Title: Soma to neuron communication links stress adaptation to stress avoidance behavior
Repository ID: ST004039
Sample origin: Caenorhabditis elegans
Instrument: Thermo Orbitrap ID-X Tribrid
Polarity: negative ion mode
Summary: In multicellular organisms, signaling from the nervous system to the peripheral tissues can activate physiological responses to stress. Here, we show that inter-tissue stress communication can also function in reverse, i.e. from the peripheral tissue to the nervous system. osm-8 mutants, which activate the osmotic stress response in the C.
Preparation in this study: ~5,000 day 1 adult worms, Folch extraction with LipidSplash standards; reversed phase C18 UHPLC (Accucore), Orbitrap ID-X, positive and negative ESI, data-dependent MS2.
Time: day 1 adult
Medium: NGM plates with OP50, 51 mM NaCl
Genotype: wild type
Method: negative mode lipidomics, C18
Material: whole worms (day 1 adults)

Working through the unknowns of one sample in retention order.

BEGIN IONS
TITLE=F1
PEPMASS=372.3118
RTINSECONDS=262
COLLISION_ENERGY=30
59.0139 100 C2H3O2-
97.2284 14
118.2675 15
157.6487 15
253.2570 14
END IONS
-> Composition C21H42NO4-; not identified further. This scan alone may not settle the call. (p = 0.97)

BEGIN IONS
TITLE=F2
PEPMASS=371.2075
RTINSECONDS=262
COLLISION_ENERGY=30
59.0138 100 C2H3O2-
69.2317 28
87.0089 52 C3H3O3-
113.5501 28
155.4373 27
226.3797 25
353.0384 32
END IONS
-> Best ion formula, uncertain: C19H31O7-. (p = 0.89) The spectrum may be mixed.

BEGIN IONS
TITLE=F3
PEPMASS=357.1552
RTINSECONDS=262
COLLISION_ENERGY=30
59.0138 100 C2H3O2-
70.0176 29
87.0088 54 C3H3O3-
104.8801 28
122.9269 26
207.8801 29
END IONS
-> Composition C17H25O8-; not identified further. This scan alone may not settle the call. (p = 0.95) The spectrum may be mixed.

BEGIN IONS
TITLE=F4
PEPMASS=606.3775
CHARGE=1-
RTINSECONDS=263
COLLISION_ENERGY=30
105.1151 7
130.8425 7
143.0713 100 C7H11O3-
144.8452 6
283.2628 41
449.0154 9
606.3775 10 C30H57NO9P- (precursor)
END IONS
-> A weak lead: PE 25:1;O, C30H58NO9P, [M-H]-. This scan alone may not settle the call. (p = 0.60)

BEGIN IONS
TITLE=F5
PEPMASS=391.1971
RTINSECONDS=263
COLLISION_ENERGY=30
59.0138 100 C2H3O2-
59.8938 23
63.0322 18
74.9720 18
87.0091 36 C3H3O3-
154.1449 19
185.8699 19
END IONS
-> Best ion formula, uncertain: C18H31O9-. (p = 0.65) The spectrum may be mixed.

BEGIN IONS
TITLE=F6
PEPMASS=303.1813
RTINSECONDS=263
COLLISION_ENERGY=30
57.0063 19
59.0137 100 C2H3O2-
85.0294 25 C4H5O2-
87.0089 34 C3H3O3-
101.9625 19
103.1115 19
185.0831 27
END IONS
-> Best ion formula, uncertain: C15H27O6-. (p = 0.62) The spectrum may be mixed.

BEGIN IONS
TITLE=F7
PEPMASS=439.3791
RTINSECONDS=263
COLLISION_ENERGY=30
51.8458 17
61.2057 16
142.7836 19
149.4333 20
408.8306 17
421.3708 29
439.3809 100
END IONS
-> Composition C27H51O4-; not identified further. This scan alone may not settle the call. The spectrum may be mixed.

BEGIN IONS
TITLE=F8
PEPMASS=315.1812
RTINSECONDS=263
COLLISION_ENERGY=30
57.7035 13
59.0138 100 C2H3O2-
61.5646 14
69.6872 14
87.0090 28 C3H3O3-
255.2349 35
END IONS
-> Best ion formula, uncertain: C16H27O6-. (p = 0.66) The spectrum may be mixed.

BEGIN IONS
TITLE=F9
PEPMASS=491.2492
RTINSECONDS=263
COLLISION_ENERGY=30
55.7981 34
59.0138 100 C2H3O2-
87.0087 48 C3H3O3-
END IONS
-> Composition C23H39O11-; not identified further. Another ion of the same compound would help confirm this. (p = 0.94) The spectrum may be mixed.

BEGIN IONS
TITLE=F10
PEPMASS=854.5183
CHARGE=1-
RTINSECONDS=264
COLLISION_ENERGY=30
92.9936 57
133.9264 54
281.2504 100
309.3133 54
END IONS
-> Best ion formula, uncertain: C45H77NO12P-. This scan alone may not settle the call.

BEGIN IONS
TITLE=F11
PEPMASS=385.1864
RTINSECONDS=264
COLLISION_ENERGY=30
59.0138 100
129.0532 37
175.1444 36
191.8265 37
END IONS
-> Best ion formula, uncertain: C19H29O8-. The spectrum may be mixed.

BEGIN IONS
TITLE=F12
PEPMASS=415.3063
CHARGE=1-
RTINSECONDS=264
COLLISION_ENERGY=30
59.0139 100 C2H3O2-
END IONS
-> C23H43O6-; most likely C23H44O6 as [M-H]-. No structure assigned. (p = 0.72)

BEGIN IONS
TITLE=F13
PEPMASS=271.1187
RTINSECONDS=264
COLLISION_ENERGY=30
57.0349 17 C3H5O-
59.0140 31 C2H3O2-
66.9337 21
87.0088 26 C3H3O3-
122.9960 17
148.9479 17
227.1302 16
271.1194 100 C13H19O6- (precursor)
END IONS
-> Composition C13H19O6-; not identified further. This scan alone may not settle the call. (p = 0.97)

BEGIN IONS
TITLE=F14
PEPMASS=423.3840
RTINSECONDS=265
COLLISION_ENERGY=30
59.0138 64 C2H3O2-
60.0171 6
71.8915 4
88.1067 3
88.9644 3
423.3854 100 C27H51O3- (precursor)
END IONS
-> Best ion formula, uncertain: C27H51O3-. (p = 0.83) The spectrum may be mixed.

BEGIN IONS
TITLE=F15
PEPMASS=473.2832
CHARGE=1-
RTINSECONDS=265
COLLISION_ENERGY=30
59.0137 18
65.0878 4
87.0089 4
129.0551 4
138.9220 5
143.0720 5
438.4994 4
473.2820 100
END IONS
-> Formula: undetermined. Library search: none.

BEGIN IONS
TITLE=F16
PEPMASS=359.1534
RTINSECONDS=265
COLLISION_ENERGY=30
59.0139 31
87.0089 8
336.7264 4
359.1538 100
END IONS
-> Best ion formula, uncertain: C17H25O8-. What was isolated is the M+2 isotope of that ion. (p = 0.64) The spectrum may be mixed.

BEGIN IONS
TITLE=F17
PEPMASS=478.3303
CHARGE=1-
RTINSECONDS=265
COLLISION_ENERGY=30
51.0181 20
59.0139 39 C2H3O2-
61.9884 63
281.2498 28
386.0519 24
392.2847 22
478.3283 100 C24H49NO6P- (precursor)
END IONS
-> Composition C24H49NO6P-; not identified further. This scan alone may not settle the call. (p = 0.96)

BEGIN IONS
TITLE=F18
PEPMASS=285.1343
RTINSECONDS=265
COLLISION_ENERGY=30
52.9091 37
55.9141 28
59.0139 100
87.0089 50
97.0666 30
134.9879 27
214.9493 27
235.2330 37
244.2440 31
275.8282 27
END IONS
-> Best ion formula, uncertain: C14H21O6-. The spectrum may be mixed.

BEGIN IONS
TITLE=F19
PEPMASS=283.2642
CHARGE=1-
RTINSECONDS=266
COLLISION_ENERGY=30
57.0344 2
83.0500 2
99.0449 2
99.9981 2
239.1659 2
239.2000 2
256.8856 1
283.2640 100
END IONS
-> Best ion formula, uncertain: C18H35O2-. This scan alone may not settle the call.

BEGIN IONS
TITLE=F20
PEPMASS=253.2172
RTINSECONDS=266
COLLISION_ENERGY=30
68.2843 8
145.8059 7
151.0778 9
174.2713 8
209.1547 48 C13H21O2- (loss of C3H8)
253.2169 100 C16H29O2- (precursor)
END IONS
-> C16H29O2-; most likely C16H30O2 as [M-H]-. No structure assigned. (p = 0.98) The spectrum may be mixed.

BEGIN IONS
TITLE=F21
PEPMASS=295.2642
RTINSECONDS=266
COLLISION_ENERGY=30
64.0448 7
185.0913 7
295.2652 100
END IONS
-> Best ion formula, uncertain: C19H35O2-. This scan alone may not settle the call.

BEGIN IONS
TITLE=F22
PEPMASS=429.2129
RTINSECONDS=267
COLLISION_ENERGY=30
59.0139 100 C2H3O2-
111.8233 25
301.9752 26
356.9872 26
END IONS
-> Composition C21H33O9-; not identified further. This scan alone may not settle the call. (p = 0.97) The spectrum may be mixed.

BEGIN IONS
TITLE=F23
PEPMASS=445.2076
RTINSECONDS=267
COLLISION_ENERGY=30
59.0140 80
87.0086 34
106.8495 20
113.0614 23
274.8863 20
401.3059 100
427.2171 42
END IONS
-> Composition C21H33O10-; not identified further. This scan alone may not settle the call. Some main peaks are unassigned, so the spectrum may be mixed. The spectrum may be mixed.

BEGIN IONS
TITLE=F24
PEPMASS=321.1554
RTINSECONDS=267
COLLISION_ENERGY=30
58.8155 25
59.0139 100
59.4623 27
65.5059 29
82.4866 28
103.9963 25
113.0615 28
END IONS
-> Composition C14H25O8-; not identified further. Some main peaks are unassigned, so the spectrum may be mixed.

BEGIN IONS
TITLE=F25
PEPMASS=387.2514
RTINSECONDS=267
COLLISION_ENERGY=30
59.0139 16 C2H3O2-
305.2487 100 C20H33O2- (loss of C4H2O2)
387.2540 7 C24H35O4- (precursor)
END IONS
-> Best ion formula, uncertain: C24H35O4-. (p = 0.71)
